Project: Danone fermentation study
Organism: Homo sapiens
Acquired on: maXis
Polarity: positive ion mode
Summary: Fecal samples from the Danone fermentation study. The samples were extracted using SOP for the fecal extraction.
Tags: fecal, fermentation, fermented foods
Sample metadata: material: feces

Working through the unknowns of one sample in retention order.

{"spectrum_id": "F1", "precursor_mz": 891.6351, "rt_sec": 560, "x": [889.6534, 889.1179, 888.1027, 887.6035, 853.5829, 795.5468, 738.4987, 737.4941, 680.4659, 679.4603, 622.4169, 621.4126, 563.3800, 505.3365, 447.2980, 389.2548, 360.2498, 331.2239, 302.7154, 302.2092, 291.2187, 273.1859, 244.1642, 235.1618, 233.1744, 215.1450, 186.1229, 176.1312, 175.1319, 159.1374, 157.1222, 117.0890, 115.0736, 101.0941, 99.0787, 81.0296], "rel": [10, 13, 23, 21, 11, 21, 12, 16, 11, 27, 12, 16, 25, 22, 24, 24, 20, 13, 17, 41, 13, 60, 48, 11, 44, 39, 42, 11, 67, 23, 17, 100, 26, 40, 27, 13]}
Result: Fragments with one fitting formula: 159.1374 C9H19O2+, 157.1222 C9H17O2+. No confident formula. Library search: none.

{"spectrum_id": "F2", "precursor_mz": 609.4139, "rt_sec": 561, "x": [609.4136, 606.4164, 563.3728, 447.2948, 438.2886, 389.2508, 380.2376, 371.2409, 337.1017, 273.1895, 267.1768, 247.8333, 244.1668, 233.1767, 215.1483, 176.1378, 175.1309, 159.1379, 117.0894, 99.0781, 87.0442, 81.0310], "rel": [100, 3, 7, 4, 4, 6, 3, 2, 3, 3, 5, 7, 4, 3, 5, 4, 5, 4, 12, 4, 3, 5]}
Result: Fragments with one fitting formula: 159.1379 C9H19O2+, 87.0442 C4H7O2+. No confident formula. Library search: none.

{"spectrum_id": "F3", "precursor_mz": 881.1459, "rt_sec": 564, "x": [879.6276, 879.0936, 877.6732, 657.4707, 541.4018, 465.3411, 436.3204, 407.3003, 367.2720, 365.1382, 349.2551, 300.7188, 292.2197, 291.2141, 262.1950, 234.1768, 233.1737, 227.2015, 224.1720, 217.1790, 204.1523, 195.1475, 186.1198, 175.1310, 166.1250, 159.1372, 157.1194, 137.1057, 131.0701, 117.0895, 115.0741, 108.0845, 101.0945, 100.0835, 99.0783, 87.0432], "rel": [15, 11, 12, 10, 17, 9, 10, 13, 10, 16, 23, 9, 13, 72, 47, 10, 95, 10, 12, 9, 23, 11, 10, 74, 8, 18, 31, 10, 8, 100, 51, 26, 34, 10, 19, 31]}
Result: Fragments with one fitting formula: 131.0701 C6H11O3+, 87.0432 C4H7O2+. No confident formula. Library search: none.

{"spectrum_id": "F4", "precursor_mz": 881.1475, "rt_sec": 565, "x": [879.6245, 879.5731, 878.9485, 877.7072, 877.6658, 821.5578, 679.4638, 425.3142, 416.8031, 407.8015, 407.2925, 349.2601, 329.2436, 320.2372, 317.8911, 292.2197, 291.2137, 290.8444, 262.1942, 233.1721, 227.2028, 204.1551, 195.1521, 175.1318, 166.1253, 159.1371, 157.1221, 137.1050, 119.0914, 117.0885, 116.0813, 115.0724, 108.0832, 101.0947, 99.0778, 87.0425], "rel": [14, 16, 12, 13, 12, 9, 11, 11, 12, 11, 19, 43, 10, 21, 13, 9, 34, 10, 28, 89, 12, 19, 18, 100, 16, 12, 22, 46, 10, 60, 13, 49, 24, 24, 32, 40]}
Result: Fragments with one fitting formula: 157.1221 C9H17O2+, 87.0425 C4H7O2+. No confident formula. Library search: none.

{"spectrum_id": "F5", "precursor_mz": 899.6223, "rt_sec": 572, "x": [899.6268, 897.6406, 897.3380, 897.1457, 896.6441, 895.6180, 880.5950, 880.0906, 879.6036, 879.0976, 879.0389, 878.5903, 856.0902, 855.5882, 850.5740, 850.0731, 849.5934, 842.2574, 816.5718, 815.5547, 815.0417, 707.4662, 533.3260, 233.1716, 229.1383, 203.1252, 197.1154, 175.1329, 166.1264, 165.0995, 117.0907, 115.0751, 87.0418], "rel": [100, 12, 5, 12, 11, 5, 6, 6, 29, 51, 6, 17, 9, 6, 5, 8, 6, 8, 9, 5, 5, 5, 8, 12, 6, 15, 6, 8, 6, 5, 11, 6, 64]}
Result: Fragments with one fitting formula: 117.0907 C6H13O2+, 115.0751 C6H11O2+. No confident formula. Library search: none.

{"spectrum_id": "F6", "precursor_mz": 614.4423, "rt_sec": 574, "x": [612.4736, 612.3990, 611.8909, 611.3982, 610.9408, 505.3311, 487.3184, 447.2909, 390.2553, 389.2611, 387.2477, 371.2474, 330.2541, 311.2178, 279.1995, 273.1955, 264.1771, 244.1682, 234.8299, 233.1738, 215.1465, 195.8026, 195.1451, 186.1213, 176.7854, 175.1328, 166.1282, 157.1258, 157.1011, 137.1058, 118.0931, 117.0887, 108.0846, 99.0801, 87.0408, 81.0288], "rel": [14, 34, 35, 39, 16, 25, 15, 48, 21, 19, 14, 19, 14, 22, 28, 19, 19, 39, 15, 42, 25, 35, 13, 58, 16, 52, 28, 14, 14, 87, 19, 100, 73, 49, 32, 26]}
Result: Fragments with one fitting formula: 157.1011 C12H13+. No confident formula. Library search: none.

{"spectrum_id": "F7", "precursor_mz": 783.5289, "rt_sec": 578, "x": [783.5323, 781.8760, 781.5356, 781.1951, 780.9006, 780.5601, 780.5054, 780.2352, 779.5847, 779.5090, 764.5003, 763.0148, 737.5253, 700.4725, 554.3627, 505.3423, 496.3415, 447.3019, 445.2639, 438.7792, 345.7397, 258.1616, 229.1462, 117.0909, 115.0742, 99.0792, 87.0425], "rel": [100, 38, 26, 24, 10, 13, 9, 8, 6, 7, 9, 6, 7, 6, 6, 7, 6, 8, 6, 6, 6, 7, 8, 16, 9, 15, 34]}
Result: Fragments with one fitting formula: 117.0909 C6H13O2+, 87.0425 C4H7O2+. No confident formula. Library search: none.

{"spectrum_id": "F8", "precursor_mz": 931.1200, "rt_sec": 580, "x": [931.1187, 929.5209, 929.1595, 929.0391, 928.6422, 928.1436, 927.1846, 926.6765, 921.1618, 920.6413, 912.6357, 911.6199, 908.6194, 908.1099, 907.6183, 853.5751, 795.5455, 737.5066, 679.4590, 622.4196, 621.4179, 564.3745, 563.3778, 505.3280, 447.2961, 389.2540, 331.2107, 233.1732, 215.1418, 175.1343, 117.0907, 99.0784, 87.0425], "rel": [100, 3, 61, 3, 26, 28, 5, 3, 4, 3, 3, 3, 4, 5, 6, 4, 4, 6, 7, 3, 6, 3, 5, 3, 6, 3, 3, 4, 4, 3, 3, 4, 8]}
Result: Fragments with one fitting formula: 117.0907 C6H13O2+, 87.0425 C4H7O2+. No confident formula. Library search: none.

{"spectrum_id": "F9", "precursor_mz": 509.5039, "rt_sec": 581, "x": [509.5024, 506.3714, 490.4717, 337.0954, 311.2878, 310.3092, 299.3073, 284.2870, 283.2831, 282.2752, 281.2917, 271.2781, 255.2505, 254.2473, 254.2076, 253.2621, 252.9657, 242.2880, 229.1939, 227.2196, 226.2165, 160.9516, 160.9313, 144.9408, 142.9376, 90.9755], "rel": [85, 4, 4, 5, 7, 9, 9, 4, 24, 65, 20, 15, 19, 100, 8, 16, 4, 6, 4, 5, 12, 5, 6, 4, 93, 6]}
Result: Tentatively N-[2-(tetradecanoylamino)ethyl]hexadecanamide, CCCCCCCCCCCCCCCC(=O)NCCNC(=O)CCCCCCCCCCCCC or a related isomer (C32H64N2O2, [M+H]+).
Candidates for C32H64N2O2 [M+H]+, with the chance of each: N-[2-(tetradecanoylamino)ethyl]hexadecanamide, CCCCCCCCCCCCCCCC(=O)NCCNC(=O)CCCCCCCCCCCCC (61%); something else (39%)
Fragment ions: 226.2165 = C14H28NO+; 229.1939 = C17H25+; 253.2621 = C16H33N2+; 254.2473 = C16H32NO+; 281.2917 = C18H37N2+; 282.2752 = C18H36NO+; 310.3092 = C20H40NO+; 509.5024 = C32H65N2O2+ (precursor)

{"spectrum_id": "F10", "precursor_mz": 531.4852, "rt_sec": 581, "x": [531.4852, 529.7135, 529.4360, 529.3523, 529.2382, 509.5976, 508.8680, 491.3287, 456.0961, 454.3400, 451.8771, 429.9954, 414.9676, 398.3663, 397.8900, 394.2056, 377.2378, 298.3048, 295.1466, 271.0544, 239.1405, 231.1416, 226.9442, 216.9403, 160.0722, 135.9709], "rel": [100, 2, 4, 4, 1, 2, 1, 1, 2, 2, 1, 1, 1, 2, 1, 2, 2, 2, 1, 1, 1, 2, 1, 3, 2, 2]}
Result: Best ion formula, uncertain: C32H64N2NaO2+. This ion alone may not settle the call.

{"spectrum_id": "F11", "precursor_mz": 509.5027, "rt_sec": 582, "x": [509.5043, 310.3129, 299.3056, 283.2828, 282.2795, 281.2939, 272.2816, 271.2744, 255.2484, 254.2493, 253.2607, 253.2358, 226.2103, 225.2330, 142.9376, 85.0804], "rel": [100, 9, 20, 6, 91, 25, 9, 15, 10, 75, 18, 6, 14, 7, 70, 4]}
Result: Composition C32H65N2O2+; not identified further. This scan alone may not settle the call.

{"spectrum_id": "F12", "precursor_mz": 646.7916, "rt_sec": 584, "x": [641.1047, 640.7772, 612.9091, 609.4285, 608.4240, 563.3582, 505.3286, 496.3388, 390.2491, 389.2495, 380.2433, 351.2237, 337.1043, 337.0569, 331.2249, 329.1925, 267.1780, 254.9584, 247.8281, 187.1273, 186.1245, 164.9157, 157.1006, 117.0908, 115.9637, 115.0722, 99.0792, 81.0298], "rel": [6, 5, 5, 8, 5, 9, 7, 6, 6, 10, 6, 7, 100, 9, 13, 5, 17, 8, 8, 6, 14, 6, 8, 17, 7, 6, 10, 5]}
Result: Fragments with one fitting formula: 157.1006 C12H13+, 117.0908 C6H13O2+. No confident formula. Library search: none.

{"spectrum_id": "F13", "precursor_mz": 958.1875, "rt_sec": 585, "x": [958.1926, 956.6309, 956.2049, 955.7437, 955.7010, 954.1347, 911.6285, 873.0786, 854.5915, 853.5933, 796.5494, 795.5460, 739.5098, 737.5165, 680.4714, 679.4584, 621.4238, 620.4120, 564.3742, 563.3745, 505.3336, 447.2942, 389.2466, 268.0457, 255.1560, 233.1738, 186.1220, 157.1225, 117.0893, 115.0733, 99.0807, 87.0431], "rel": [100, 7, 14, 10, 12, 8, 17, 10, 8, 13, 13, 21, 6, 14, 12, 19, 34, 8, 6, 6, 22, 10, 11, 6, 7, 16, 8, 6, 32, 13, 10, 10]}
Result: Fragments with one fitting formula: 99.0807 C6H11O+, 87.0431 C4H7O2+. No confident formula. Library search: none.

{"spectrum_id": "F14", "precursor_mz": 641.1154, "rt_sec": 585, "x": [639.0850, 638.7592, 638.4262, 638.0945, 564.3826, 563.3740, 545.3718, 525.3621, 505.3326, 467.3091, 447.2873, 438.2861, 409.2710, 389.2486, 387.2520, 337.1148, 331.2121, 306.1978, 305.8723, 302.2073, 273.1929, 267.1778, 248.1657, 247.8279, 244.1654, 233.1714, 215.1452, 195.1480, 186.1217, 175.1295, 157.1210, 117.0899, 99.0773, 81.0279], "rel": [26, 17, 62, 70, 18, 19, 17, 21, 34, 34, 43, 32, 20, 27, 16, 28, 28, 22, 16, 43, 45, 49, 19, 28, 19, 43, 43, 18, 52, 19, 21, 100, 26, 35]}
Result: Best ion formula, uncertain: C30H25O16+. This scan alone may not settle the call. Some main peaks are unassigned, so the spectrum may be mixed.

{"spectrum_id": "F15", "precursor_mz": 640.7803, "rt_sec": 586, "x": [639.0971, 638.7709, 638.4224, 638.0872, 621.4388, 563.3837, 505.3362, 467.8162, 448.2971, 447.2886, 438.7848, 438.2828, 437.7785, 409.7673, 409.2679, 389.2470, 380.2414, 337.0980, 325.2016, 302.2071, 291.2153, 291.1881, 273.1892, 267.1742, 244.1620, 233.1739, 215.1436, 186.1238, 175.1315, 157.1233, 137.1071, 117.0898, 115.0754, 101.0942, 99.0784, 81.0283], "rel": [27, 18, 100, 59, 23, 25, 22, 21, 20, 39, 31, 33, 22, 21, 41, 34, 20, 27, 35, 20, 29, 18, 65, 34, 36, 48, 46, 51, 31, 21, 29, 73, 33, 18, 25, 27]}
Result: Fragments with one fitting formula: 137.1071 C8H13N2+, 115.0754 C6H11O2+. No confident formula. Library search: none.

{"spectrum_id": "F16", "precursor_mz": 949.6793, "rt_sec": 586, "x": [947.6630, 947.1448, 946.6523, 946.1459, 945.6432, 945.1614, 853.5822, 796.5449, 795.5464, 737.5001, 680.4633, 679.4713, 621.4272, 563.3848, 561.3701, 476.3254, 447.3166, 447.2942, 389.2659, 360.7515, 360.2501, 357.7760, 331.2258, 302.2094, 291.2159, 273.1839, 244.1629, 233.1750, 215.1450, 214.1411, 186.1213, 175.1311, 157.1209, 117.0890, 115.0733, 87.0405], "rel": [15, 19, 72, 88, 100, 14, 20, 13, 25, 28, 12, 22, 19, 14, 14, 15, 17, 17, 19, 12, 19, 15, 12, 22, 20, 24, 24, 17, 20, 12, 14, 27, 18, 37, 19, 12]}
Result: No confident formula. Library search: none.
